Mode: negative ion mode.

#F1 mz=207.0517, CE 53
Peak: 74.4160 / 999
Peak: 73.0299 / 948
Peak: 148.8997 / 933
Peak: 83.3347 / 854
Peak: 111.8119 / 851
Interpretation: Composition C7H11O7-; not identified further. This scan alone may not settle the call. Some main peaks are unassigned, so the spectrum may be mixed. It comes off at 13.0 min.

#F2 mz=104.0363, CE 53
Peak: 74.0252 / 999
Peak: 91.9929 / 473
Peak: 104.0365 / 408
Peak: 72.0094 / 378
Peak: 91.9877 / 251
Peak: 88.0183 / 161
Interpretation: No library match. No formula scored well. Losses from the precursor: CH2O to 74.0252, CH4O to 72.0094. Low-mass fragments fit 74.0252 C2H4NO2-, 72.0094 C2H2NO2-. Possible markers: 74.0252 (glycinate). It comes off at 13.1 min.

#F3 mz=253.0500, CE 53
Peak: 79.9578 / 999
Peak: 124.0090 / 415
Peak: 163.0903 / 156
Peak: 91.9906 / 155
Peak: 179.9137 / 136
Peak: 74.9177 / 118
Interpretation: Ion C7H13N2O6S-, likely [M-H]- of C7H14N2O6S; structure open. Class: Carboxylic acids and derivatives. It comes off at 13.1 min.
Structure candidates for C7H14N2O6S [M-H]-, most likely first: Glutaurine, NC(CCC(=O)NCCS(=O)(=O)O)C(=O)O 0.46; something else 0.54

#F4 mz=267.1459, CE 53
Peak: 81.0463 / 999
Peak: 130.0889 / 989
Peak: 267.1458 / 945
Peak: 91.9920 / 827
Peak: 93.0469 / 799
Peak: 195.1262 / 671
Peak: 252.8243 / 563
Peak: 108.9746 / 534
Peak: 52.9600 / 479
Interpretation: Tentatively Histidinyl-Isoleucine, CCC(C)C(NC(=O)C(N)Cc1c[nH]cn1)C(=O)O or a related isomer (C12H20N4O3, [M-H]-). It comes off at 13.2 min.

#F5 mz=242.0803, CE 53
Peak: 78.9594 / 999 [O3P-]
Peak: 91.9905 / 62
Interpretation: Ion C7H17NO6P-, likely [M-H]- of C7H18NO6P; structure open. This scan alone may not settle the call. It comes off at 13.5 min.
Structure candidates for C7H18NO6P [M-H]-, most likely first: CN(C)CCOP(=O)(O)OCC(O)CO 0.30; something else 0.70

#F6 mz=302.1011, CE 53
Peak: 78.9594 / 999 [O3P-]
Peak: 242.0814 / 127
Peak: 168.0450 / 67
Interpretation: Tentatively Glycero-3-phosphocholine, C[N+](C)(C)CCOP(=O)([O-])OCC(O)CO (C8H20NO6P, [M+HCOO]-). It comes off at 13.3 min.
Structure candidates, most likely first: Glycero-3-phosphocholine, C[N+](C)(C)CCOP(=O)([O-])OCC(O)CO as [M+HCOO]- 0.65; CN(C)CCOP(=O)(O)OCC(O)CO as [M+CH3COO]- 0.04; beta-glycerylphosphocholine, C[N+](C)(C)CCOP(=O)([O-])OC(CO)CO as [M+HCOO]- 0.03; something else 0.28

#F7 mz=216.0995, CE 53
Peak: 87.0568 / 999 [C3H7N2O-]
Peak: 91.9910 / 519
Peak: 154.0998 / 418
Peak: 198.0892 / 340 [C8H12N3O3-]
Peak: 216.0993 / 339 [precursor]
Peak: 140.0645 / 214
Peak: 52.9670 / 168
Interpretation: Tentatively Alanyl-l-glutamine, CC(N)C(=O)NC(CCC(N)=O)C(=O)O or a related isomer (C8H15N3O4, [M-H]-). It comes off at 13.0 min.
Structure candidates for C8H15N3O4 [M-H]-, most likely first: Alanyl-l-glutamine, CC(N)C(=O)NC(CCC(N)=O)C(=O)O 0.53; something else 0.47

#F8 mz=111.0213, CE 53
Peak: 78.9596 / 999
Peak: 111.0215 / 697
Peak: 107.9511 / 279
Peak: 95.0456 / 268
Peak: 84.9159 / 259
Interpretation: Likely inorganic or metal-containing ion. It comes off at 13.1 min.

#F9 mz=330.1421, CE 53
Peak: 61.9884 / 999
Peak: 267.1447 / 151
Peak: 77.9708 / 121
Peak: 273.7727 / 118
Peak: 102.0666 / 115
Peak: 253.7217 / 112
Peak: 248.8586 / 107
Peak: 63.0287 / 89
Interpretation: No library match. No formula scored well. It comes off at 13.2 min.

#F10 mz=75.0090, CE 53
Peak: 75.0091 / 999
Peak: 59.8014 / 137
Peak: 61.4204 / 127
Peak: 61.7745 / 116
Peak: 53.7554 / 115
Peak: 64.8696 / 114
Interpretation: Composition C2H3O3-; not identified further. This scan alone may not settle the call. It comes off at 13.2 min.

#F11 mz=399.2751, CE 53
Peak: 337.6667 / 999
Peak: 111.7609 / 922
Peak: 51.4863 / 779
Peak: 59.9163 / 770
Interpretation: Ion formula probably C22H39O6-. This scan alone may not settle the call. Some main peaks are unassigned, so the spectrum may be mixed. It comes off at 13.3 min.

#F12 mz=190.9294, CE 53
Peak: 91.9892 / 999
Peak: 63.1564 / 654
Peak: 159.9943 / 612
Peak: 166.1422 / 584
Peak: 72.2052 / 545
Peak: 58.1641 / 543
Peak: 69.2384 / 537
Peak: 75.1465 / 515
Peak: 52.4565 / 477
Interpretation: Likely inorganic or metal-containing ion. This scan alone may not settle the call. It comes off at 13.3 min.

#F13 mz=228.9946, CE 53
Peak: 68.9959 / 999 [CF3-]
Peak: 69.9993 / 281
Peak: 112.9870 / 180
Peak: 113.9903 / 131
Peak: 73.9938 / 89
Peak: 90.9516 / 82
Interpretation: Ion formula probably C4H3F6O4-. This scan alone may not settle the call. It comes off at 13.0 min.

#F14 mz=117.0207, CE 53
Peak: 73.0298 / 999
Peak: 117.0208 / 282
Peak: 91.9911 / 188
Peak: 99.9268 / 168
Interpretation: Composition C5HN4-; not identified further. Another ion of the same compound would help confirm this. It comes off at 13.1 min.

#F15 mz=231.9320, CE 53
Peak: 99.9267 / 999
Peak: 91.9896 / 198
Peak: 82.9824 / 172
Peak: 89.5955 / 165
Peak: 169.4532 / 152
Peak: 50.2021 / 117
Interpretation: Likely inorganic or metal-containing ion. This scan alone may not settle the call. It comes off at 13.3 min.

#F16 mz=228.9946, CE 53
Peak: 68.9959 / 999 [CF3-]
Peak: 112.9871 / 262
Peak: 182.9899 / 81
Interpretation: Ion formula probably C4H3F6O4-. It comes off at 13.2 min.

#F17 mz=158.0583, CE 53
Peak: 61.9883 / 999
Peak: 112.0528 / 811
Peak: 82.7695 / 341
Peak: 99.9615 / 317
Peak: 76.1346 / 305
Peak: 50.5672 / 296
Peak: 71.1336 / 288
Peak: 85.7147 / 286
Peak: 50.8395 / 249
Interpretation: Ion formula probably C3H13NO4P-. This scan alone may not settle the call. Some main peaks are unassigned, so the spectrum may be mixed. It comes off at 13.3 min.

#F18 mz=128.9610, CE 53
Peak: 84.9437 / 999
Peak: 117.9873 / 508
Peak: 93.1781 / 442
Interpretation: Likely inorganic or metal-containing ion. This scan alone may not settle the call. The spectrum may be mixed. It comes off at 13.0 min.

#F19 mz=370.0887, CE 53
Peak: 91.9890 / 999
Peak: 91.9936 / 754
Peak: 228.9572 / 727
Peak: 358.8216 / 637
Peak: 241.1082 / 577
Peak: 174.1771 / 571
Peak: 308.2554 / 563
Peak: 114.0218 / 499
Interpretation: Ion formula probably C10H22NNaO10P-. Another ion of the same compound would help confirm this. Some main peaks are unassigned, so the spectrum may be mixed. It comes off at 13.4 min.

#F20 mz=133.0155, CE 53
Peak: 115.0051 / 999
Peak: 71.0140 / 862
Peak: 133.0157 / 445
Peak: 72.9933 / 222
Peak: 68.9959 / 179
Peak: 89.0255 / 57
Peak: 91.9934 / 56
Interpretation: Ion formula probably C5HN4O-. This scan alone may not settle the call. It comes off at 13.2 min.

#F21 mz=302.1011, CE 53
Peak: 78.9594 / 999 [O3P-]
Peak: 91.9902 / 252
Peak: 247.7520 / 91
Peak: 109.4703 / 88
Peak: 148.5814 / 87
Peak: 70.3068 / 83
Peak: 58.8274 / 70
Interpretation: Composition C9H21NO8P-; not identified further. It comes off at 13.4 min.

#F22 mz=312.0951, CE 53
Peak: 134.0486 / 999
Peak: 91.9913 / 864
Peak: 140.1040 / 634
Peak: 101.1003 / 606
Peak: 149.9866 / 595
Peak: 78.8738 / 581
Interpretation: Ion formula probably C11H14N5O6-. This scan alone may not settle the call. It comes off at 13.1 min.

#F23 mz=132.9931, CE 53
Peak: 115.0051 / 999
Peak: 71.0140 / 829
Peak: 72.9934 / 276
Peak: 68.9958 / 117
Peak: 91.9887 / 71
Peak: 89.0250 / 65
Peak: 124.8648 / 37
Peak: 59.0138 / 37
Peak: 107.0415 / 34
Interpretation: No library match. No formula scored well. Low-mass fragments fit 71.0140 C3H3O2-. The spectrum may be mixed. It comes off at 13.1 min.

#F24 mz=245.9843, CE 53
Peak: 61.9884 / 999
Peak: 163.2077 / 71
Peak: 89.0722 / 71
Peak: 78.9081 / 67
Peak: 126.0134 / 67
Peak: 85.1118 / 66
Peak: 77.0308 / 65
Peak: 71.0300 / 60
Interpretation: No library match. Formula candidates: C4H9NO7PS- 0.40. It comes off at 13.4 min.

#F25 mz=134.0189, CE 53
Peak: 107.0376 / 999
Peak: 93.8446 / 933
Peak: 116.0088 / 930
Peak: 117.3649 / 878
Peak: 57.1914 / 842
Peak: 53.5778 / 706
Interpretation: Ion formula probably C5HN4O-. The selected precursor is its M+1 isotope peak. The spectrum may be mixed. It comes off at 13.1 min.

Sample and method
Organism or sample type: Mus musculus
Acquired on: Thermo Q Exactive Orbitrap
Preparation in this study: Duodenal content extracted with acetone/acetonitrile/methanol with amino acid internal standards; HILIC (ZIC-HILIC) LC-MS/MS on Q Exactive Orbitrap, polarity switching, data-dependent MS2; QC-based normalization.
Run details: dose: 3 µg per mouse; material: duodenum intestinal content; time: 4 h after injection; treatment: intracerebroventricular leptin; sample source: Intestinal content
Title: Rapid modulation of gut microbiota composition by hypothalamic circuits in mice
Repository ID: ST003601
